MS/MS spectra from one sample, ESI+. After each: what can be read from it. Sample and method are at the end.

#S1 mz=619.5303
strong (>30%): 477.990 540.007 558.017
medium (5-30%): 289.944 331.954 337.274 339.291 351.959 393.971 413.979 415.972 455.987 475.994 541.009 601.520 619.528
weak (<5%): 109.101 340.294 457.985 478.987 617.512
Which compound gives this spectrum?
Ion formula probably C39H71O5+. Some main peaks are unassigned, so the spectrum may be mixed. Retention time: 10.5 min.

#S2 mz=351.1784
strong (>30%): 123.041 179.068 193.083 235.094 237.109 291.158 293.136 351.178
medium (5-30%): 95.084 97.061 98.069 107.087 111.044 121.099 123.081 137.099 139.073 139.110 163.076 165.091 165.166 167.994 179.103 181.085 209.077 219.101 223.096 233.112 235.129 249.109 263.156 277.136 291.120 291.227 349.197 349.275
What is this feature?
Mass differences fit C2H4O2 to 291.158. Ion formula probably C17H28NaO6+. (p = 0.84). Retention time: 10.6 min.

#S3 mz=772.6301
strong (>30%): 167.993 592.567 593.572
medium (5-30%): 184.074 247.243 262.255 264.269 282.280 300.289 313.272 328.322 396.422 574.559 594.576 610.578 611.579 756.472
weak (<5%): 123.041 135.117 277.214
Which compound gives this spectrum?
Mass differences fit C6H10O5 to 610.578, C6H12O6 to 592.567. C44H86NO9+; most likely C44H85NO9 as [M+H]+. No structure assigned. Class: Sphingolipids. (p = 0.95). Retention time: 11.1 min.

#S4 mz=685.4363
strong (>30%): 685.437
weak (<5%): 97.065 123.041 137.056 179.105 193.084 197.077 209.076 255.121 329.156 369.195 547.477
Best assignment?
Ion formula probably C42H63NaO4P+. Another ion of the same compound would help confirm this. Retention time: 11.5 min.

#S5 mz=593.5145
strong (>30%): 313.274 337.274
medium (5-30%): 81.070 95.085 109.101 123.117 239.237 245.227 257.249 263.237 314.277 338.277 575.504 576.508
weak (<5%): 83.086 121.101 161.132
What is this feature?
Mass differences fit H2O to 575.504. Ion formula probably C37H69O5+. Retention time: 10.5 min.

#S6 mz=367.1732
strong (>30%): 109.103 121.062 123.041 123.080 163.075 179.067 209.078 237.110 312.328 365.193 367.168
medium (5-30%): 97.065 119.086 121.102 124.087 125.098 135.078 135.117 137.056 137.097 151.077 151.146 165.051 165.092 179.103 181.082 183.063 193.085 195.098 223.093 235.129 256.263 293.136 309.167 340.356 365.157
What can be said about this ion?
Ion formula probably C17H28NaO7+. This spectrum alone may not be enough to confirm it. (p = 0.70). Retention time: 10.7 min.

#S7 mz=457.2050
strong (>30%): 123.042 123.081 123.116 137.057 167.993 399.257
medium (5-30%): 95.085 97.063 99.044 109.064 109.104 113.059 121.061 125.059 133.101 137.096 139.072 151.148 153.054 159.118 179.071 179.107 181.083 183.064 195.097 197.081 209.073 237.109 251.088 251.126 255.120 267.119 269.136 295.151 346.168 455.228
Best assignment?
Mass differences fit C6H10O5 to 295.151. Ion formula probably C20H34NaO10+. This spectrum alone may not be enough to confirm it. (p = 0.59). Retention time: 11.3 min.

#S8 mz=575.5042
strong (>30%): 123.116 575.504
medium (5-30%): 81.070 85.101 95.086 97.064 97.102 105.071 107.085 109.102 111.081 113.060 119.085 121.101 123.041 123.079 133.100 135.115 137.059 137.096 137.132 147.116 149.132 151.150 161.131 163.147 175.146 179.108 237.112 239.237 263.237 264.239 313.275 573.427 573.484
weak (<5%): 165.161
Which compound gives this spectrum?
C37H67O4+; most likely C37H68O5 as [M+H-H2O]+. No structure assigned. Class: Glycerolipids. (p = 0.89). Retention time: 10.5 min.

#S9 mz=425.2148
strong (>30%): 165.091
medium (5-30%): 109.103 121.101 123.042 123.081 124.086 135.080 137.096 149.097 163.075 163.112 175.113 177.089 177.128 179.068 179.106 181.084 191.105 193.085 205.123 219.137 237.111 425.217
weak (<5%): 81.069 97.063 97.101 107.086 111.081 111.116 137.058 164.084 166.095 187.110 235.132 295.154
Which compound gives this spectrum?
Ion formula probably C20H34NaO8+. This spectrum alone may not be enough to confirm it. (p = 0.64). Retention time: 10.6 min.

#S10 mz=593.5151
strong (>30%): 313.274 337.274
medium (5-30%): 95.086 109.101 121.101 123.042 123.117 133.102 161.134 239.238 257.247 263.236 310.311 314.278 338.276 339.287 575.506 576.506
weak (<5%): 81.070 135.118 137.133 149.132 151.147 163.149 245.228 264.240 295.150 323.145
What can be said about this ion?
Mass differences fit H2O to 575.506. Ion formula probably C37H69O5+. Retention time: 11.0 min.

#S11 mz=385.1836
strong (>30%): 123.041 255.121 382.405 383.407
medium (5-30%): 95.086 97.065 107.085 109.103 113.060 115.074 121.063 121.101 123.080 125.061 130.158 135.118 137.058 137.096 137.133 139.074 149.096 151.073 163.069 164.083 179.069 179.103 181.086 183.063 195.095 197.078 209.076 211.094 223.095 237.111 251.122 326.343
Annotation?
Low-mass fragments fit 137.133 C10H17+, 137.096 C9H13O+, 121.101 C9H13+, 97.065 C6H9O+, 95.086 C7H11+. Retention time: 10.8 min.

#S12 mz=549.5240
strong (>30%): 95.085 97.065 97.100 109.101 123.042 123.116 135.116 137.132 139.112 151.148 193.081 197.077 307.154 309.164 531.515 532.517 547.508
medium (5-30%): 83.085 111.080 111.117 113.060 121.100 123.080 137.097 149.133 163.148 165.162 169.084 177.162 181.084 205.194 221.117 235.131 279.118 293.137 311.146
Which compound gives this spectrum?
Mass differences fit H2O to 531.515. Low-mass fragments fit 151.148 C11H19+, 137.132 C10H17+, 135.116 C10H15+, 109.101 C8H13+, 95.085 C7H11+. Retention time: 10.9 min.

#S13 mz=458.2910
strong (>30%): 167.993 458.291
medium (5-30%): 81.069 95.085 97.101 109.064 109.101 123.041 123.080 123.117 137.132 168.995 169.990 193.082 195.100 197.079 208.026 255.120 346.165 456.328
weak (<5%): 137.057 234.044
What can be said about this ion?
Low-mass fragments fit 137.132 C10H17+, 123.117 C9H15+, 109.101 C8H13+, 97.101 C7H13+, 95.085 C7H11+. Retention time: 11.3 min.

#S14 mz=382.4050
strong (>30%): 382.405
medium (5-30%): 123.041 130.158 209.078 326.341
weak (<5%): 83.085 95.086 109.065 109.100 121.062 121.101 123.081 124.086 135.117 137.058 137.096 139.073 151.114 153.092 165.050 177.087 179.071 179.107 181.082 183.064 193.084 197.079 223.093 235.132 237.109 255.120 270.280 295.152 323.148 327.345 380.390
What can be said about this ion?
Mass differences fit C4H8 to 326.341. Ion formula probably C25H52NO+. Retention time: 10.8 min.

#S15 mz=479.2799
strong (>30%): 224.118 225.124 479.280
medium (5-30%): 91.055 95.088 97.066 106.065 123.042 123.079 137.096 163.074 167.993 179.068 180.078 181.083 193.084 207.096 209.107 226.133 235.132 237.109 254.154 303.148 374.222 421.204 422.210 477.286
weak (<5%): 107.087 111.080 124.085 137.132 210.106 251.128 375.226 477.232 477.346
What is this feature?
Low-mass fragments fit 137.132 C10H17+, 137.096 C9H13O+, 106.065 C7H8N+, 91.055 C7H7+. Often a marker: 91.055 (benzyl or tropylium); isomers are possible. Retention time: 11.0 min.

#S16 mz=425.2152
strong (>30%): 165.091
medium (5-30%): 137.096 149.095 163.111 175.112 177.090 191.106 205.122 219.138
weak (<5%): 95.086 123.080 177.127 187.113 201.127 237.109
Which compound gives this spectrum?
Ion formula probably C20H34NaO8+. This spectrum alone may not be enough to confirm it. (p = 0.59). Retention time: 11.0 min.

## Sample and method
Source given for the study: food metagenome
Acquired on: maXis
Preparation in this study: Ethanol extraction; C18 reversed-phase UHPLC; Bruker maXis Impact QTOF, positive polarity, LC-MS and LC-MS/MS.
Setting: Amazon food
Material: food
Extract: ethanol
Food: Plantain with butter and sugar
Method: C18 RP-UHPLC, maXis Impact, positive mode
Dataset: UrbanizationGradient Foods
